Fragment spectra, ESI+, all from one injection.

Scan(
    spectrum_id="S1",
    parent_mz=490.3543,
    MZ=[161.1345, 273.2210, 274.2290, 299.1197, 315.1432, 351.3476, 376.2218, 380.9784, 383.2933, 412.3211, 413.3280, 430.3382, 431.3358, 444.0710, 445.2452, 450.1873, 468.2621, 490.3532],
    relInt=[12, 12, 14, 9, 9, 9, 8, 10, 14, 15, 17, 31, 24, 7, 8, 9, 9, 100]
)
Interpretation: Ion formula probably C29H48NO5+. Observed at 3.2 min.

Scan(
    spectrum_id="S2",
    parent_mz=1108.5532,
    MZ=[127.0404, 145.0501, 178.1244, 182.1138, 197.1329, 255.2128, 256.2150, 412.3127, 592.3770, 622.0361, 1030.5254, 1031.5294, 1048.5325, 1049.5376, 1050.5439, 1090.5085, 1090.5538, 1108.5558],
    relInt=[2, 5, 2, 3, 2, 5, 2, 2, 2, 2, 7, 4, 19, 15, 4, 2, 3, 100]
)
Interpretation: Ion formula probably C52H86NO24+. Observed at 3.2 min.
Peaks: 1108.5558: C52H86NO24+ (precursor) | 1048.5325: C50H82NO22+ | 1031.5294: C47H83O24+ | 1030.5254: C50H80NO21+ | 622.0361: C17H20NO24+ | 255.2128: C19H27+ | 197.1329: C15H17+ | 145.0501: C6H9O4+

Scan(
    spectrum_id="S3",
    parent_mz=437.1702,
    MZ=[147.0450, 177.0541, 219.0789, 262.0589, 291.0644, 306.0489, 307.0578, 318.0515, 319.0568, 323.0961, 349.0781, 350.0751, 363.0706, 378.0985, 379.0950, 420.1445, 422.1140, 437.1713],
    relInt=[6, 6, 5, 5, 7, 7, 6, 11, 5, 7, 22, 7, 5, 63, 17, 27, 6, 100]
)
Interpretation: Ion formula probably C24H25N2O6+. A better scan would help confirm this. Observed at 3.2 min.
Peaks: 437.1713: C24H25N2O6+ (precursor) | 420.1445: C24H22NO6+ | 379.0950: C20H15N2O6+ | 378.0985: C21H16NO6+ | 307.0578: C18H11O5+ | 291.0644: C18H11O4+ | 219.0789: C16H11O+ | 177.0541: C10H9O3+ | 147.0450: C9H7O2+

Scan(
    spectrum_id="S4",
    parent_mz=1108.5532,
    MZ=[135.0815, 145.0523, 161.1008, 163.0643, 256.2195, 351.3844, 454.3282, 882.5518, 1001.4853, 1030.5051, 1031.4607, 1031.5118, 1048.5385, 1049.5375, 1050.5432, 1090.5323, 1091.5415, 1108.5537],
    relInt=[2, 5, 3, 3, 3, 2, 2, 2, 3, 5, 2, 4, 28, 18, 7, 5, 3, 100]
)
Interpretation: Ion formula probably C52H86NO24+. Observed at 3.2 min.
Peaks: 1108.5537: C52H86NO24+ (precursor) | 1048.5385: C50H82NO22+ | 1031.5118: C50H79O22+ | 1030.5051: C46H80NO24+ | 1001.4853: C45H77O24+ | 882.5518: C47H80NO14+ | 135.0815: C9H11O+
Structure candidates, most likely first: CC(=O)OC1C(C)CNC2C(C)C3C(CC4C5CCC6CC(OC7OC(CO)C(OC8OC(CO)C(O)C(OC9OCC(O)C(O)C9O)C8OC8OC(CO)C(O)C(O)C8O)C(O)C7O)CCC6(C)C5CCC43C)OC21O as [M+H]+: 0.15 | CC(=O)OC1C(OC2CCC3(C)C(=CCC4C3CCC3(C)C4CC4OC5(CCC(C)CO5)C(C)C43)C2)OC(CO)C(OC2OC(CO)C(O)C(OC3OC(O)C(O)C(O)C3O)C2OC2OC(CO)C(O)C(O)C2O)C1O as [M+NH4]+: 0.03 | other: 0.82

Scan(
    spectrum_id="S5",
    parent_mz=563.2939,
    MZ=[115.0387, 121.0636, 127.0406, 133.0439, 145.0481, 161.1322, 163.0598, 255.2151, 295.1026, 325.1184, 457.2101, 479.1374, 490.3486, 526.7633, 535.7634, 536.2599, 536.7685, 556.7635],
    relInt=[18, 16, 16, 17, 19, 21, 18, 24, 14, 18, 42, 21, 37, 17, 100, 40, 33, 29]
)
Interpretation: Small ions: 161.1322 C12H17+, 115.0387 C5H7O3+. Observed at 3.2 min.

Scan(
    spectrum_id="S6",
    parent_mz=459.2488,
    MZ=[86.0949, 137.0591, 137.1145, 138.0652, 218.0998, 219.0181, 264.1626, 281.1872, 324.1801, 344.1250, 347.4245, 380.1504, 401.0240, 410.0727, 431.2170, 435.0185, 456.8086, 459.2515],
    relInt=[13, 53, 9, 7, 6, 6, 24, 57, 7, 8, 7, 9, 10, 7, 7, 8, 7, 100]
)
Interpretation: Ion formula probably C25H35N2O6+. Observed at 3.3 min.
Peaks: 459.2515: C25H35N2O6+ (precursor) | 431.2170: C23H31N2O6+ | 324.1801: C17H26NO5+ | 281.1872: C15H25N2O3+ | 137.0591: C8H9O2+
Structure candidates for C25H34N2O6 [M+H]+, most likely first: N,N'-bis[(3-hydroxy-4-methoxyphenyl)methyl]nonanediamide, COc1ccc(CNC(=O)CCCCCCCC(=O)NCc2ccc(OC)c(O)c2)cc1O: 0.07 | COc1cc(CCC(=O)NCCCCCNC(=O)CCc2ccc(O)c(OC)c2)ccc1O (in silico): 0.05 | N,N'-bis[(4-hydroxy-3-methoxyphenyl)methyl]nonanediamide, COc1cc(CNC(=O)CCCCCCCC(=O)NCc2ccc(O)c(OC)c2)ccc1O: 0.05 | other: 0.83

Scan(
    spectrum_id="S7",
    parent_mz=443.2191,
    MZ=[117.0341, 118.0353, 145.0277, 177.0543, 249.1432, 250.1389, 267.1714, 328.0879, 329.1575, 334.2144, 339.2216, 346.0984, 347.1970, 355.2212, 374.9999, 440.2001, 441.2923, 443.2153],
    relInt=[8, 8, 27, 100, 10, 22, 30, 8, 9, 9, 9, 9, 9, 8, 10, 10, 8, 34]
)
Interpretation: Ion formula probably C24H31N2O6+. Observed at 3.4 min.
Peaks: 443.2153: C24H31N2O6+ (precursor) | 347.1970: C19H27N2O4+ | 267.1714: C14H23N2O3+ | 249.1432: C10H21N2O5+ | 177.0543: C10H9O3+ | 145.0277: C9H5O2+ | 117.0341: C8H5O+

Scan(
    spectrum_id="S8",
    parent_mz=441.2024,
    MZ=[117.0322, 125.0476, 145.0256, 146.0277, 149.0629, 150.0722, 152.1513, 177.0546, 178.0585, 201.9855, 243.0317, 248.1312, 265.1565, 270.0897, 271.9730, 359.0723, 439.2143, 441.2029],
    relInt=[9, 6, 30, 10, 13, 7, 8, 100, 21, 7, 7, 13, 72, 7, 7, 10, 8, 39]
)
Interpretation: [M+H]+ of C24H28N2O6; probably Diferuloyl putrescine, COc1cc(C=CC(=O)NCCCCNC(=O)C=Cc2ccc(O)c(OC)c2)ccc1O or a near isomer. Class: Cinnamic acids and derivatives. Observed at 3.4 min.
Peaks: 441.2029: C24H29N2O6+ (precursor) | 265.1565: C14H21N2O3+ | 177.0546: C10H9O3+ | 145.0256: C4H5N2O4+
Structure candidates for C24H28N2O6 [M+H]+, most likely first: Diferuloyl putrescine, COc1cc(C=CC(=O)NCCCCNC(=O)C=Cc2ccc(O)c(OC)c2)ccc1O: 0.45 | COc1ccc(C=CC(=O)NCCCCNC(=O)C=Cc2ccc(OC)c(O)c2)cc1O: 0.14 | COc1cc(C=CC(=O)NCCCCNC(=O)C=Cc2cccc(O)c2OC)ccc1O: 0.03 | other: 0.38

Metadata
Source: Homo sapiens
Instrument: impact
Preparation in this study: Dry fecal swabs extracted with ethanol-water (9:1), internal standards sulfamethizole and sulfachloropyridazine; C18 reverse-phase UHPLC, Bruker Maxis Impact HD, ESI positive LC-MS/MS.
Run details: time: day 12; clinical group: healthy; material: feces; method: C18 reverse phase, ESI positive, Maxis Impact HD; extract: ethanol-water (9:1)
Title: Malawi Legume Study
Tags: Stool, metabolomics
